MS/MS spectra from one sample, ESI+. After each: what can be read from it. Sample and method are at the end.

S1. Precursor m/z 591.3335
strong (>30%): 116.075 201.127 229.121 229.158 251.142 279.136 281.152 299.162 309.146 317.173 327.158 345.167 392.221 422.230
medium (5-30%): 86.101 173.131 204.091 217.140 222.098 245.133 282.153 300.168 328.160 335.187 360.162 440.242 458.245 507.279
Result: C26H47N4O11+; most likely C26H46N4O11 as [M+H]+. No structure assigned. (p = 0.73). Observed at 3.5 min.
Assigned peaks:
- 222.098 C8H16NO6+
- 229.121 C10H17N2O4+
- 229.158 C11H21N2O3+
- 245.133 C19H17+
- 251.142 C13H19N2O3+
- 279.136 C14H19N2O4+
- 281.152 C14H21N2O4+
- 299.162 C14H23N2O5+
- 309.146 C15H21N2O5+
- 317.173 C14H25N2O6+
- 327.158 C15H23N2O6+
- 335.187 C19H27O5+
- 360.162 C11H26N3O10+
- 440.242 C21H34N3O7+
- 507.279 C24H43O11+ loss of C2H4N4

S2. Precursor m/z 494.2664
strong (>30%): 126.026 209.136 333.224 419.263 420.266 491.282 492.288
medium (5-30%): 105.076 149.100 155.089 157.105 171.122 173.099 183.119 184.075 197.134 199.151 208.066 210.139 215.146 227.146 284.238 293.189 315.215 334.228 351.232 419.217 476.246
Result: Best ion formula, uncertain: C26H37N3NaO5+. This ion alone may not settle the call. Observed at 4.6 min.

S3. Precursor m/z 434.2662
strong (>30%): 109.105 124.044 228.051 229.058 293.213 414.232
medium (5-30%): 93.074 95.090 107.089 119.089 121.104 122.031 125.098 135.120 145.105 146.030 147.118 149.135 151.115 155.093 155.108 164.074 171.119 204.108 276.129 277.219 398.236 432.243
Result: Formula: undetermined. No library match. Observed at 4.6 min.

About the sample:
Species: Mus musculus
Mass spectrometer: impact
Extract: 50% methanol
Material: feces
Time: day 17 post-infection
Latitude and longitude as deposited: 32.84 N, 117.26 W
Health: healthy
Infection phase: post
Method: LC-MS C18 positive ESI, maXis Impact
Treatment: uninfected control
Tags: Chagas, fecal, Trypanosoma cruzi
